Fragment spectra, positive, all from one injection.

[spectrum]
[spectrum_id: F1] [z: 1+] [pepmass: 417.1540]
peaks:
{417.157, 17.7} <C22H25O8+ (precursor)> | {387.142, 8.6} | {330.109, 13.4} <C18H18O6+•>
{299.206, 11.1} | {281.195, 15.7} | {233.081, 10.0} <C13H13O4+>
{205.089, 9.1} | {191.070, 50.0} <C11H11O3+> | {181.049, 57.5} <C9H9O4+>
{173.060, 20.7} <C11H9O2+> | {168.074, 9.6} | {167.070, 100.0} <C9H11O3+>
{163.078, 13.2} | {147.080, 11.9} <C10H11O+> | {131.049, 9.1} <C9H7O+>
{99.044, 15.1} <C5H7O2+> | {95.086, 11.3} <C7H11+> | {81.071, 9.8} <C6H9+>
Interpretation: Ion formula probably C22H25O8+. A better scan would help confirm this. Observed at 3.5 min.

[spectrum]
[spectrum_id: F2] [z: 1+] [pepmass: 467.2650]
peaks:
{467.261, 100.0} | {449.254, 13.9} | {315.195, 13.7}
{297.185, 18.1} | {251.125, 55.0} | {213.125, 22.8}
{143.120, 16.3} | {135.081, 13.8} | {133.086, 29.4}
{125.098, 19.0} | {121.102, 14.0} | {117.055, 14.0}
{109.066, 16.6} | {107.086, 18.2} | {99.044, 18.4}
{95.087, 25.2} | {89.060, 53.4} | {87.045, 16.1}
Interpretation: Precursor loses H2O to 449.254. Fragments with one fitting formula: 135.081 C9H11O+, 133.086 C6H13O3+, 121.102 C9H13+, 117.055 C5H9O3+, 107.086 C8H11+, 99.044 C5H7O2+, 89.060 C4H9O2+, 87.045 C4H7O2+. Often a marker: 133.086 (polyethylene glycol unit), 89.060 (polyethylene glycol unit); isomers are possible. Observed at 3.5 min.

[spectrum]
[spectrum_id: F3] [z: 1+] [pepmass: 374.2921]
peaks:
{357.209, 52.1} | {311.221, 48.2} <C18H31O4+> | {293.216, 46.1}
{242.212, 46.8} <C14H28NO2+> | {161.060, 63.6} <C10H9O2+> | {153.091, 50.8} <C9H13O2+>
{126.091, 79.4} <C7H12NO+> | {125.096, 100.0} <C8H13O+> | {123.119, 45.7}
{123.081, 53.2} <C8H11O+> | {119.086, 48.6} <C9H11+> | {109.065, 42.4} <C7H9O+>
{107.086, 57.3} <C8H11+> | {99.045, 61.0} <C5H7O2+> | {95.086, 58.1} <C7H11+>
{95.050, 42.0} <C6H7O+> | {93.070, 41.4} <C7H9+> | {81.071, 53.5}
Interpretation: Ion formula probably C20H40NO5+. A better scan would help confirm this. Observed at 3.5 min.

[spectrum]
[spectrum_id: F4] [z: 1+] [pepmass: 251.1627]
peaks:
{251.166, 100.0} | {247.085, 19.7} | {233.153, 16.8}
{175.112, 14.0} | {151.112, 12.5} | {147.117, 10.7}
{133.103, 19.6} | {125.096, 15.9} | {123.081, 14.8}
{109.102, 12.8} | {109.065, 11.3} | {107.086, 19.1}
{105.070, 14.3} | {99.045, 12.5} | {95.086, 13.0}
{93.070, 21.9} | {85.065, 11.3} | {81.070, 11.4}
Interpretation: Precursor loses H2O to 233.153. Fragments with one fitting formula: 151.112 C10H15O+, 147.117 C11H15+, 125.096 C8H13O+, 123.081 C8H11O+, 109.102 C8H13+, 109.065 C7H9O+, 107.086 C8H11+, 105.070 C8H9+, 99.045 C5H7O2+, 95.086 C7H11+, 93.070 C7H9+, 85.065 C5H9O+, 81.070 C6H9+. Observed at 3.5 min.

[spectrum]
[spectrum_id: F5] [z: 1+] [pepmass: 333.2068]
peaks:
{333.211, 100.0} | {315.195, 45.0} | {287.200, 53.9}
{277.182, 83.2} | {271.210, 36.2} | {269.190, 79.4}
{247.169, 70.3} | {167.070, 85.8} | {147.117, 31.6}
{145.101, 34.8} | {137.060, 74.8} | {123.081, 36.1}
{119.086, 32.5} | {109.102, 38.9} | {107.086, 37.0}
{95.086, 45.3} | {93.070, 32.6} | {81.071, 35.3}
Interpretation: Precursor loses CH2O2 + H2O to 269.190. Fragments with one fitting formula: 147.117 C11H15+, 145.101 C11H13+, 123.081 C8H11O+, 119.086 C9H11+, 109.102 C8H13+, 107.086 C8H11+, 95.086 C7H11+, 93.070 C7H9+, 81.071 C6H9+. Observed at 3.5 min.

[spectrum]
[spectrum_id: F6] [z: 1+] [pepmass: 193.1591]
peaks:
{193.159, 19.8} <C13H21O+ (precursor)> | {176.152, 7.2} | {175.148, 40.8} <C13H19+>
{161.060, 10.8} | {147.117, 6.1} <C11H15+> | {137.096, 6.7} <C9H13O+>
{136.120, 12.6} | {135.117, 100.0} <C10H15+> | {135.044, 6.2}
{134.104, 4.7} | {133.101, 32.6} <C10H13+> | {133.065, 7.5}
{119.086, 17.3} <C9H11+> | {107.086, 22.1} <C8H11+> | {105.070, 11.3} <C8H9+>
{95.086, 6.0} <C7H11+> | {93.070, 16.6} <C7H9+> | {81.070, 6.3} <C6H9+>
Interpretation: C13H21O+; most likely C13H20O as [M+H]+. No structure assigned. Observed at 3.5 min.
Candidates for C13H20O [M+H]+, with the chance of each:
  Ionone, CC(=O)C=CC1C(C)=CCCC1(C)C 10%
  1-(3-methyl-6-prop-1-en-2-ylcyclohex-2-en-1-yl)propan-2-one, C=C(C)C1CCC(C)=CC1CC(C)=O 5%
  pseudoionone, CC(=O)C=CC=C(C)CCC=C(C)C 4%
  something else 81%

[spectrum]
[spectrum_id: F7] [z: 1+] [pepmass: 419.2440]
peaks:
{419.245, 100.0} <C24H35O6+ (precursor)> | {385.223, 15.5} | {301.216, 48.1} <C20H29O2+>
{283.205, 25.9} <C20H27O+> | {273.221, 23.0} <C19H29O+> | {243.122, 15.8} <C12H19O5+>
{167.070, 16.2} <C9H11O3+> | {149.096, 13.4} <C10H13O+> | {147.081, 13.8} <C10H11O+>
{145.101, 13.6} <C11H13+> | {123.081, 18.4} <C8H11O+> | {121.102, 17.3} <C9H13+>
{109.102, 13.9} <C8H13+> | {107.086, 15.6} <C8H11+> | {99.045, 30.7} <C5H7O2+>
{95.086, 23.6} <C7H11+> | {93.070, 14.9} <C7H9+> | {81.071, 15.7} <C6H9+>
Interpretation: Ion formula probably C24H35O6+. A better scan would help confirm this. Observed at 3.6 min.

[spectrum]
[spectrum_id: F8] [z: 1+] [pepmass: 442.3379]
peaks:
{426.314, 4.2} | {425.311, 12.1} <C21H45O8+> | {291.217, 2.4}
{251.185, 4.0} <C12H27O5+> | {233.175, 13.7} <C12H25O4+> | {176.136, 4.7}
{175.133, 43.4} <C9H19O3+> | {118.095, 7.6} | {117.091, 100.0} <C6H13O2+>
{115.076, 9.4} <C6H11O2+> | {101.096, 3.6} | {99.081, 5.0} <C6H11O+>
Interpretation: [M+NH4]+ of C21H44O8, probably PPG (7), CC(O)COC(C)COC(C)COC(C)COC(C)COC(C)COC(C)CO. Class: Organooxygen compounds. Observed at 3.6 min.
Candidates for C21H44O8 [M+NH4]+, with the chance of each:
  PPG (7), CC(O)COC(C)COC(C)COC(C)COC(C)COC(C)COC(C)CO 76%
  CC(O)COCC(C)OCC(C)OCC(C)OCC(C)OCC(C)OCC(C)O 4%
  something else 20%

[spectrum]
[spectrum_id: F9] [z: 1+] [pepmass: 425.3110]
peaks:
{233.175, 6.6} <C12H25O4+> | {176.137, 3.2} | {175.133, 28.6} <C9H19O3+>
{157.123, 2.9} | {118.095, 7.6} | {117.091, 100.0} <C6H13O2+>
{115.076, 10.2} <C6H11O2+> | {101.096, 3.5} | {99.081, 7.4} <C6H11O+>
Interpretation: [M+H]+ of C21H44O8; best candidate, uncertain: PPG (7), CC(O)COC(C)COC(C)COC(C)COC(C)COC(C)COC(C)CO. Class: Organooxygen compounds. Observed at 3.6 min.
Candidates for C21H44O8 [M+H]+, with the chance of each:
  PPG (7), CC(O)COC(C)COC(C)COC(C)COC(C)COC(C)COC(C)CO 68%
  CC(O)COCC(C)OCC(C)OCC(C)OCC(C)OCC(C)OCC(C)O 7%
  OCCCOCCCOCCCOCCCOCCCOCCCOCCCO 6%
  something else 19%

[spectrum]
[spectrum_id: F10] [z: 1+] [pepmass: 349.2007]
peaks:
{349.199, 22.6} <C20H29O5+ (precursor)> | {333.205, 3.8} | {331.190, 3.7}
{315.196, 2.4} | {303.194, 2.2} | {285.185, 3.1}
{269.190, 2.1} | {183.102, 2.0} | {165.091, 2.1}
{135.081, 2.1} | {109.065, 2.3} | {107.086, 2.8}
{101.060, 100.0} <C5H9O2+> | {99.045, 2.9} | {95.086, 2.3}
{93.070, 2.1}
Interpretation: C20H29O5+; most likely C20H28O5 as [M+H]+. No structure assigned. A better scan would help confirm this. Observed at 3.6 min.
Candidates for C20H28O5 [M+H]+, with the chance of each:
  Gibberellin A53, C=C1CC23CC1(O)CCC2C1(C)CCCC(C)(C(=O)O)C1C3C(=O)O 6%
  Tricholomalide A, C=C1COC2C3C(=O)CC(C(C)C)C3(C)CC3OC(=O)CC3(C)C12O 3%
  C=C1CC(=O)C2C(C)(C(=O)O)CCCC2(C)C1CCC(C)=CC(=O)O 3%
  something else 88%

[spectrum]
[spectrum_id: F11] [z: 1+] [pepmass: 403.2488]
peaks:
{403.250, 41.5} <C24H35O5+ (precursor)> | {286.224, 25.9} | {285.221, 100.0} <C20H29O+>
{267.210, 55.4} <C20H27+> | {189.127, 62.9} <C13H17O+> | {175.112, 89.8} <C12H15O+>
{171.117, 18.8} <C13H15+> | {161.132, 18.5} <C12H17+> | {157.101, 19.0} <C12H13+>
{149.096, 40.5} <C10H13O+> | {147.117, 25.9} <C11H15+> | {147.080, 21.9} <C10H11O+>
{145.101, 18.6} <C11H13+> | {133.101, 20.4} <C10H13+> | {131.086, 19.4} <C10H11+>
{121.100, 17.2} | {109.100, 18.2} | {95.085, 29.9}
Interpretation: C24H35O5+; most likely C24H34O5 as [M+H]+. No structure assigned. Class: Prenol lipids. Observed at 3.6 min.

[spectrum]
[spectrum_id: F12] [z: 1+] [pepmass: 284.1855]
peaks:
{253.086, 100.0} | {243.174, 31.7} | {225.091, 40.3}
{189.127, 79.9} <C13H17O+> | {175.112, 37.7} <C12H15O+> | {163.075, 71.8}
{149.096, 32.3} <C10H13O+> | {145.101, 32.3} <C11H13+> | {121.101, 38.3} <C9H13+>
{119.086, 31.7} <C9H11+> | {109.101, 33.2} <C8H13+> | {109.065, 32.2} <C7H9O+>
{107.086, 37.5} <C8H11+> | {99.044, 30.6} <C5H7O2+> | {95.086, 64.8} <C7H11+>
{93.070, 31.8} <C7H9+> | {85.066, 29.9} | {81.070, 46.2} <C6H9+>
Interpretation: C15H26NO4+; most likely C15H22O4 as [M+NH4]+. No structure assigned. Observed at 3.7 min.

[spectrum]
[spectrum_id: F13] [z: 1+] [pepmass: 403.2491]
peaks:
{403.250, 48.3} <C24H35O5+ (precursor)> | {286.224, 9.7} | {285.221, 37.6} <C20H29O+>
{267.211, 8.0} <C20H27+> | {189.127, 33.0} <C13H17O+> | {176.115, 14.5}
{175.112, 100.0} <C12H15O+> | {167.107, 9.9} <C10H15O2+> | {163.112, 9.7} <C11H15O+>
{161.096, 11.4} <C11H13O+> | {149.096, 33.1} <C10H13O+> | {147.117, 8.8} <C11H15+>
{147.080, 9.0} <C10H11O+> | {125.096, 7.2} <C8H13O+> | {121.102, 7.8} <C9H13+>
{107.086, 9.5} <C8H11+> | {95.086, 8.3} <C7H11+> | {81.070, 8.2} <C6H9+>
Interpretation: C24H35O5+; most likely C24H34O5 as [M+H]+. No structure assigned. Observed at 3.7 min.

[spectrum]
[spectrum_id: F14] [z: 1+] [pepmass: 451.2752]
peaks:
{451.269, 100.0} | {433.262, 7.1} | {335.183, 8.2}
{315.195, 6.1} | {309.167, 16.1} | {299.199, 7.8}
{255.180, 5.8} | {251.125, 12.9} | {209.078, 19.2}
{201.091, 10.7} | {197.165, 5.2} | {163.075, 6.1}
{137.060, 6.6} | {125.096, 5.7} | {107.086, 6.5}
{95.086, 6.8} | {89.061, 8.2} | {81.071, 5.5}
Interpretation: Fragments with one fitting formula: 125.096 C8H13O+, 107.086 C8H11+, 95.086 C7H11+, 81.071 C6H9+. Observed at 3.8 min.

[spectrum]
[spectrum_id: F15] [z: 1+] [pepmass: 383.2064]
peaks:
{265.196, 35.9} | {248.172, 21.3} | {247.169, 100.0} <C16H23O2+>
{229.159, 15.8} <C16H21O+> | {223.149, 14.6} <C17H19+> | {211.148, 16.0}
{209.133, 15.7} <C16H17+> | {195.117, 48.7} <C15H15+> | {183.119, 16.4}
{171.117, 63.3} <C13H15+> | {157.101, 28.8} <C12H13+> | {151.075, 21.4} <C9H11O2+>
{135.117, 46.7} <C10H15+> | {109.101, 15.3} <C8H13+> | {107.086, 17.3} <C8H11+>
{99.044, 15.6} <C5H7O2+> | {95.086, 86.5} <C7H11+> | {81.070, 14.9} <C6H9+>
Interpretation: C20H31O7+; most likely C20H30O7 as [M+H]+. No structure assigned. Observed at 3.8 min.
Candidates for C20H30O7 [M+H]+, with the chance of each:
  CC1CCCCCCCCCC(OC(=O)CCC(=O)O)C(=O)C=CC(=O)O1 15%
  something else 85%

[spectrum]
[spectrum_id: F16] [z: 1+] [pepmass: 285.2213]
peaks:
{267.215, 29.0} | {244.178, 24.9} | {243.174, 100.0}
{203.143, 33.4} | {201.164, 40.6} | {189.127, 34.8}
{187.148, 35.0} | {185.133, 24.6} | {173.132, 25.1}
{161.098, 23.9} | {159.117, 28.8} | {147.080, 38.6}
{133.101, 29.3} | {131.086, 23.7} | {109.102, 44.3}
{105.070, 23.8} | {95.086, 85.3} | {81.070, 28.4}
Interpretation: Precursor loses C3H6 to 243.174. Fragments with one fitting formula: 173.132 C13H17+, 159.117 C12H15+, 133.101 C10H13+, 131.086 C10H11+, 109.102 C8H13+, 105.070 C8H9+, 95.086 C7H11+, 81.070 C6H9+. Observed at 3.8 min.

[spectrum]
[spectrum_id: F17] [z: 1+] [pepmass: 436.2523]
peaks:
{419.241, 39.9} | {401.227, 85.6} | {301.216, 70.9}
{283.205, 73.7} | {227.131, 68.9} <C15H17NO+•> | {215.143, 28.9} <C15H19O+>
{213.115, 54.6} <C14H15NO+•> | {205.126, 60.5} | {189.115, 33.3}
{187.112, 100.0} <C13H15O+> | {163.075, 39.9} <C10H11O2+> | {159.119, 29.7}
{125.096, 48.3} <C8H13O+> | {115.076, 33.5} <C6H11O2+> | {111.081, 30.1} <C7H11O+>
{107.086, 34.0} <C8H11+> | {95.086, 43.1} <C7H11+> | {83.086, 34.3} <C6H11+>
Interpretation: Ion formula probably C20H38NO9+. A better scan would help confirm this. Observed at 3.9 min.

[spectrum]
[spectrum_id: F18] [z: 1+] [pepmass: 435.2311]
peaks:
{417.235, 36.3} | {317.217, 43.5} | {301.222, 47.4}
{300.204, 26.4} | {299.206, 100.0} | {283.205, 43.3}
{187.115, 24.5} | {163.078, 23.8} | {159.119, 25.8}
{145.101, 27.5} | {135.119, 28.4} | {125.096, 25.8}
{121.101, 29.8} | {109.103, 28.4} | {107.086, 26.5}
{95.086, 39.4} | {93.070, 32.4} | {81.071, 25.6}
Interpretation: Fragments with one fitting formula: 145.101 C11H13+, 125.096 C8H13O+, 121.101 C9H13+, 107.086 C8H11+, 95.086 C7H11+, 93.070 C7H9+. Observed at 3.9 min.

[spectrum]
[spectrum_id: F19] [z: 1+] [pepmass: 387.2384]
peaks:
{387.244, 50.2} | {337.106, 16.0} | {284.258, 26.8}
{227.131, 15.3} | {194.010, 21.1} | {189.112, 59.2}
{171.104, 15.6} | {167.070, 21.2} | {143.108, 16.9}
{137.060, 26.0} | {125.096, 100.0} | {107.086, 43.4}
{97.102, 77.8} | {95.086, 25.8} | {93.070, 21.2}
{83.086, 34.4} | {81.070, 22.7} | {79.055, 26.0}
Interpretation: Formula candidates: C20H35O7+ 0.55. The first would be C20H34O7 as [M+H]+. If C20H35O7+: peaks explained: 189.112 C9H17O4+, 167.070 C9H11O3+, 137.060 C8H9O2+, 125.096 C8H13O+, 107.086 C8H11+, 97.102 C7H13+, 95.086 C7H11+, 93.070 C7H9+, 83.086 C6H11+, 81.070 C6H9+, 79.055 C6H7+. Observed at 3.9 min.

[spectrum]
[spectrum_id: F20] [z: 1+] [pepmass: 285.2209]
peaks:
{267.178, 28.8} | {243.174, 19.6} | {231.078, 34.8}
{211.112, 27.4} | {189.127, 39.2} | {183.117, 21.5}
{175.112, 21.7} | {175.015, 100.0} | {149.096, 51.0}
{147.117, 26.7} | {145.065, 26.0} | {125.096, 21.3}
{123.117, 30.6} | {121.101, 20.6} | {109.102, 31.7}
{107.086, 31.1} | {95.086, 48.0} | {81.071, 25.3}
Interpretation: Precursor loses C3H6 to 243.174. Fragments with one fitting formula: 149.096 C10H13O+, 147.117 C11H15+, 125.096 C8H13O+, 123.117 C9H15+, 121.101 C9H13+, 109.102 C8H13+, 107.086 C8H11+, 95.086 C7H11+, 81.071 C6H9+. Observed at 3.9 min.

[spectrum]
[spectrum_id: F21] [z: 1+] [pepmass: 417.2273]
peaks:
{371.240, 20.8} | {301.216, 45.1} <C20H29O2+> | {299.200, 38.3} <C20H27O2+>
{283.205, 32.7} <C20H27O+> | {281.190, 31.0} <C20H25O+> | {211.112, 21.8} <C15H15O+>
{203.107, 41.1} <C13H15O2+> | {191.070, 24.3} <C11H11O3+> | {187.112, 25.7} <C13H15O+>
{181.049, 51.8} <C9H9O4+> | {167.070, 100.0} <C9H11O3+> | {147.080, 22.4} <C10H11O+>
{125.096, 24.9} <C8H13O+> | {121.101, 18.3} <C9H13+> | {119.086, 19.3} <C9H11+>
{109.102, 20.3} <C8H13+> | {107.086, 22.1} <C8H11+> | {95.086, 29.3} <C7H11+>
Interpretation: Ion formula probably C24H33O6+. Observed at 3.9 min.

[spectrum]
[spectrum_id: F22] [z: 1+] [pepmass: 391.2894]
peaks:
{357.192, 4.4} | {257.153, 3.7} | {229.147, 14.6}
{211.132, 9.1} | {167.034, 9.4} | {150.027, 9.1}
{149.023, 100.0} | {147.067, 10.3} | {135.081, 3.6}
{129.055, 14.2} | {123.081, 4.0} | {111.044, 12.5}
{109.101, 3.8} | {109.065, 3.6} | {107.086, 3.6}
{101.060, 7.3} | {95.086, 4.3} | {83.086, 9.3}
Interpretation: Fragments with one fitting formula: 147.067 C7H7N4+, 129.055 C6H9O3+, 111.044 C6H7O2+, 101.060 C5H9O2+, 83.086 C6H11+. Observed at 4.0 min.

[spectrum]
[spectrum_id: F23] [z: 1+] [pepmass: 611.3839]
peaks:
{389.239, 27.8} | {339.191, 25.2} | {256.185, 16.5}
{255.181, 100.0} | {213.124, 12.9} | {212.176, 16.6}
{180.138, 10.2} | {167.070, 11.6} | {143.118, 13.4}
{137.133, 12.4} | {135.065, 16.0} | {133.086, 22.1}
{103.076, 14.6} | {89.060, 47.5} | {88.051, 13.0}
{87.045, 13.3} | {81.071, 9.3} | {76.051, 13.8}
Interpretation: Fragments with one fitting formula: 143.118 C7H15N2O+, 137.133 C10H17+, 135.065 C5H11O4+, 133.086 C6H13O3+, 103.076 C5H11O2+, 89.060 C4H9O2+, 87.045 C4H7O2+, 81.071 C6H9+. Often a marker: 133.086 (polyethylene glycol unit), 89.060 (polyethylene glycol unit); isomers are possible. Observed at 4.0 min.

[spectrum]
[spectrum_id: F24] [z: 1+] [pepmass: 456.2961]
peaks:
{404.251, 28.1} | {403.248, 85.4} <C24H35O5+> | {385.237, 13.4} <C24H33O4+>
{363.216, 28.7} <C21H31O5+> | {286.224, 27.1} | {285.221, 100.0}
{268.214, 12.3} | {267.210, 45.8} | {245.190, 24.1} <C17H25O+>
{211.094, 12.5} | {189.127, 18.7} <C13H17O+> | {175.112, 31.4} <C12H15O+>
{149.096, 39.7} <C10H13O+> | {147.117, 17.6} <C11H15+> | {147.080, 13.1} <C10H11O+>
{135.081, 12.5} <C9H11O+> | {123.117, 12.9} <C9H15+> | {121.101, 13.1} <C9H13+>
Interpretation: C24H42NO7+; most likely C24H38O7 as [M+NH4]+. No structure assigned. Observed at 4.0 min.

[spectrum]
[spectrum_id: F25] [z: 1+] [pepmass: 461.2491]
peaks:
{461.251, 100.0} <C24H38NaO7+ (precursor)> | {444.243, 9.0} | {443.240, 27.4} <C24H36NaO6+>
{426.232, 6.5} | {425.229, 25.2} | {408.223, 10.1}
{407.219, 32.5} | {267.170, 4.9} | {141.016, 7.3} <C4H6NaO4+>
{133.086, 4.9} | {125.096, 10.4} <C8H13O+> | {107.086, 7.3} <C8H11+>
{103.076, 5.6} <C5H11O2+> | {99.045, 5.8} <C5H7O2+> | {95.086, 4.7} <C7H11+>
{89.060, 6.3} | {83.050, 5.5} <C5H7O+> | {81.071, 5.1} <C6H9+>
Interpretation: Ion formula probably C24H38NaO7+. This ion alone may not settle the call. Observed at 4.0 min.

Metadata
Source given for the study: environmental samples
Mass spectrometer: Q Exactive
Study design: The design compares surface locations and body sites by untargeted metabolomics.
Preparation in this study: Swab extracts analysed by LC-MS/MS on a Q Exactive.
Run details: material: car surface swab; area: Driver
Data set: MS Human habitat Group 3
Keywords: Human Habitats, Environmental Chemistry, GNPS, MS 2016
MassIVE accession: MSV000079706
